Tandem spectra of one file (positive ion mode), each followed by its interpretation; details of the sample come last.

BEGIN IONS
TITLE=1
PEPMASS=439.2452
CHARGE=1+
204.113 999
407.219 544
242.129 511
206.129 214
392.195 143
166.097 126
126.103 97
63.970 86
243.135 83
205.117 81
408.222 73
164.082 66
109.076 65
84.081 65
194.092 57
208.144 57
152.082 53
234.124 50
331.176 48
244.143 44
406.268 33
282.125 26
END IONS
Low-mass fragments fit 166.097 C8H12N3O+, 152.082 C7H10N3O+, 109.076 C6H9N2+, 84.081 C5H10N+. Elutes at 213 s.

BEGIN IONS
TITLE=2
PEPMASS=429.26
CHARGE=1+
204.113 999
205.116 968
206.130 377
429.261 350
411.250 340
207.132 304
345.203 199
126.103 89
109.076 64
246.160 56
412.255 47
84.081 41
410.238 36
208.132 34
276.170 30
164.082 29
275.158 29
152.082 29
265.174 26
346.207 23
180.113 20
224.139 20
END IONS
Low-mass fragments fit 109.076 C6H9N2+. Elutes at 218 s.

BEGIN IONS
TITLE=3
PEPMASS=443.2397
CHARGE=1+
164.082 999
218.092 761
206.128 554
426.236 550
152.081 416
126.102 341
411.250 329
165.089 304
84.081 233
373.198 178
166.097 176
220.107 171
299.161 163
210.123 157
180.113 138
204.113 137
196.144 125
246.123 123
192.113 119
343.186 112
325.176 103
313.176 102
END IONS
Low-mass fragments fit 166.097 C8H12N3O+, 152.081 C7H10N3O+, 84.081 C5H10N+. Elutes at 211 s.

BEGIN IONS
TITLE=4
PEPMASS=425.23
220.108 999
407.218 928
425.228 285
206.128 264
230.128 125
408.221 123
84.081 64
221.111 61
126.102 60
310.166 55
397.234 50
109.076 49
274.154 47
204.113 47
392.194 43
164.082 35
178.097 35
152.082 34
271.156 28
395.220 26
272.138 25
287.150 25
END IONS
Low-mass fragments fit 84.081 C5H10N+. Elutes at 214 s.

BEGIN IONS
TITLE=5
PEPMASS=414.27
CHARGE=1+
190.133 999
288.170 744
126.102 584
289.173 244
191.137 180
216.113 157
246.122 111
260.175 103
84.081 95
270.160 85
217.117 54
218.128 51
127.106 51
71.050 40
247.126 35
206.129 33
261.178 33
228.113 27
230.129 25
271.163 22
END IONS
Low-mass fragments fit 84.081 C5H10N+. Elutes at 216 s.

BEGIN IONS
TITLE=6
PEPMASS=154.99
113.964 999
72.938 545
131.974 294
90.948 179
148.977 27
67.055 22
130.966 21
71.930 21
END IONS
Likely inorganic or metal-containing ion. Confidence 0.80. Elutes at 216 s.

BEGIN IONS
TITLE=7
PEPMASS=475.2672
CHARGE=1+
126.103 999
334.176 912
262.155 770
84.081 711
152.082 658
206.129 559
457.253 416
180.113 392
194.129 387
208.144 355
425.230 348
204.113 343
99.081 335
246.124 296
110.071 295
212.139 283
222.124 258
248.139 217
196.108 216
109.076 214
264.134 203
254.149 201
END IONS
Low-mass fragments fit 152.082 C7H10N3O+, 110.071 C5H8N3+, 109.076 C6H9N2+, 99.081 C6H11O+, 84.081 C5H10N+. Elutes at 218 s.

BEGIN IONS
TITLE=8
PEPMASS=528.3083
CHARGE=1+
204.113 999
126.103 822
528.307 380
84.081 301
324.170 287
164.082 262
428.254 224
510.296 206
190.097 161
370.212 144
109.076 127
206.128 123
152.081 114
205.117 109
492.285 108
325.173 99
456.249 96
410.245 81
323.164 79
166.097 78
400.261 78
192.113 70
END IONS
Low-mass fragments fit 166.097 C8H12N3O+, 109.076 C6H9N2+, 84.081 C5H10N+. Elutes at 215 s.

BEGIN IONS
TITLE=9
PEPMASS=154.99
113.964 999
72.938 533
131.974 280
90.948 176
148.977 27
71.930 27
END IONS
Likely inorganic or metal-containing ion. Confidence 0.80. Elutes at 212 s.

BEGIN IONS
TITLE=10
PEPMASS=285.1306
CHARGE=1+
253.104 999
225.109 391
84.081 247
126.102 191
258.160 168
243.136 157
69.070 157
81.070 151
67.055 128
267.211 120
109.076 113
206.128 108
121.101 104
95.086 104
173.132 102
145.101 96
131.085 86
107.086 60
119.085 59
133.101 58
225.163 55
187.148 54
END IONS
Low-mass fragments fit 145.101 C11H13+, 133.101 C10H13+, 131.085 C10H11+, 121.101 C9H13+, 119.085 C9H11+, 109.076 C6H9N2+, 107.086 C8H11+, 95.086 C7H11+, 84.081 C5H10N+, 81.070 C6H9+, 69.070 C5H9+, 67.055 C5H7+. Elutes at 216 s.

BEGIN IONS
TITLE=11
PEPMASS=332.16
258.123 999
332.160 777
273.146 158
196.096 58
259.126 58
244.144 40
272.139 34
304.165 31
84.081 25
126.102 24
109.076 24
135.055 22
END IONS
No confident match or formula. Elutes at 210 s.

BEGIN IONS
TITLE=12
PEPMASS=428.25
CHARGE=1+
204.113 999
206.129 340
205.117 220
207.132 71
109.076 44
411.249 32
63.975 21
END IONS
No confident match or formula. Elutes at 218 s.

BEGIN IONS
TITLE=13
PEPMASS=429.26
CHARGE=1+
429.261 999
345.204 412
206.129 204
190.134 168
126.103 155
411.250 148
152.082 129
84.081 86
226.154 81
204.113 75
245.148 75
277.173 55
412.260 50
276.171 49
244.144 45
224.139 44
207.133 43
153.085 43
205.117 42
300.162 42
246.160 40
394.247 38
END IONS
Low-mass fragments fit 152.082 C7H10N3O+, 84.081 C5H10N+. Elutes at 214 s.

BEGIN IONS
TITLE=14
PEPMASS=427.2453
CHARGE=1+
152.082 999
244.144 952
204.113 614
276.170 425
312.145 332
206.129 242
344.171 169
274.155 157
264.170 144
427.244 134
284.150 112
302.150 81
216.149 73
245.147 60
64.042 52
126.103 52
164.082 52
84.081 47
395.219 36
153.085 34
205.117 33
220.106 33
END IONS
Low-mass fragments fit 152.082 C7H10N3O+. Elutes at 211 s.

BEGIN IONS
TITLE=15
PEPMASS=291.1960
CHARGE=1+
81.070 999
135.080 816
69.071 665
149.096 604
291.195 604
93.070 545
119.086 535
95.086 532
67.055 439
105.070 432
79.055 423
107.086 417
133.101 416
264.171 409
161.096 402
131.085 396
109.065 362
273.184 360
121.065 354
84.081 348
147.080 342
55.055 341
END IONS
Low-mass fragments fit 149.096 C10H13O+, 135.080 C9H11O+, 133.101 C10H13+, 131.085 C10H11+, 121.065 C8H9O+, 119.086 C9H11+, 109.065 C7H9O+, 107.086 C8H11+, 105.070 C8H9+, 95.086 C7H11+, 93.070 C7H9+, 84.081 C5H10N+, 81.070 C6H9+, 79.055 C6H7+, 69.071 C5H9+, 67.055 C5H7+, 55.055 C4H7+. Elutes at 219 s.

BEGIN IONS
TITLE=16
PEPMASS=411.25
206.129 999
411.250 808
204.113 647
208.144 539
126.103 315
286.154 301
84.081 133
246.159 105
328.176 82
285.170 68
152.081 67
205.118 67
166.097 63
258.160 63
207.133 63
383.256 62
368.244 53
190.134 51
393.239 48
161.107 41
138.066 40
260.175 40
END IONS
Possibly a dimer of the ion at 206.129. Low-mass fragments fit 166.097 C8H12N3O+, 152.081 C7H10N3O+, 84.081 C5H10N+. Elutes at 215 s.

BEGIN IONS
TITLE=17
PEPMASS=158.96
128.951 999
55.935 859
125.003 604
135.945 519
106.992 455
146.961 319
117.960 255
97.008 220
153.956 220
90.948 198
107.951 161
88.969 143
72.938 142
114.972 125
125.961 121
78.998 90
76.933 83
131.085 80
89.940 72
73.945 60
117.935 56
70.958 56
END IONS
Likely inorganic or metal-containing ion. Confidence 0.80. Elutes at 216 s.

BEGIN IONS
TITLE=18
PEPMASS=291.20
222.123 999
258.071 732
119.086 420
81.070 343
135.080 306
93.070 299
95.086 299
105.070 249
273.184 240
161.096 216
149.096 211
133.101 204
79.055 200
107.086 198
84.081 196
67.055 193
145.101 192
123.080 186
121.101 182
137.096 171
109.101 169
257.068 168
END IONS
Low-mass fragments fit 84.081 C5H10N+, 81.070 C6H9+, 79.055 C6H7+, 67.055 C5H7+. Elutes at 213 s.

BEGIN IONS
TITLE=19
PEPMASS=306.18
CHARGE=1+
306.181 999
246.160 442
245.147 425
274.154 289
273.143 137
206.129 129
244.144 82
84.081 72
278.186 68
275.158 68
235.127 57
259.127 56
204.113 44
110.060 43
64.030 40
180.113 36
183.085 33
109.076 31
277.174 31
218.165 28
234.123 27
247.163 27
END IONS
Low-mass fragments fit 110.060 C6H8NO+, 109.076 C6H9N2+, 84.081 C5H10N+. Elutes at 218 s.

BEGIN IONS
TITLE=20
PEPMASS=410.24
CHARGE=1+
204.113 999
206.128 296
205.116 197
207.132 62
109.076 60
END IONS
Low-mass fragments fit 109.076 C6H9N2+. Elutes at 217 s.

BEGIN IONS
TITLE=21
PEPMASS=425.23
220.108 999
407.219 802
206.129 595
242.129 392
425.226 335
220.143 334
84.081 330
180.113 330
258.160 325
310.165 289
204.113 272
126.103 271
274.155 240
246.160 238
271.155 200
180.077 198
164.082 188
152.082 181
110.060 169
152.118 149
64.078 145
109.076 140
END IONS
Low-mass fragments fit 152.118 C8H14N3+, 152.082 C7H10N3O+, 110.060 C6H8NO+, 109.076 C6H9N2+, 84.081 C5H10N+. Elutes at 218 s.

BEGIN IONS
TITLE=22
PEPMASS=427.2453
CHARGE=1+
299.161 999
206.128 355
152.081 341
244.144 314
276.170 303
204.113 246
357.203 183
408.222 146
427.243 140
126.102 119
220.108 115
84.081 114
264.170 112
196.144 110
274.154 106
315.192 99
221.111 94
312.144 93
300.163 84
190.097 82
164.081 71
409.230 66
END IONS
Low-mass fragments fit 152.081 C7H10N3O+, 84.081 C5H10N+. Elutes at 214 s.

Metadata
Source: Euphorbiaceae
Mass spectrometer: Q-Exactive Plus
Preparation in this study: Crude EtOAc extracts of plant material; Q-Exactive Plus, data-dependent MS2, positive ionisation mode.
Setting: New Caledonia
Extract: ethyl acetate
Method: Q-Exactive Plus, ddMS2, positive mode
Material: plant crude extract
Project: New Caledonian Euphorbiaceae part1
Keywords: euphorbiaceae, new-caledonia
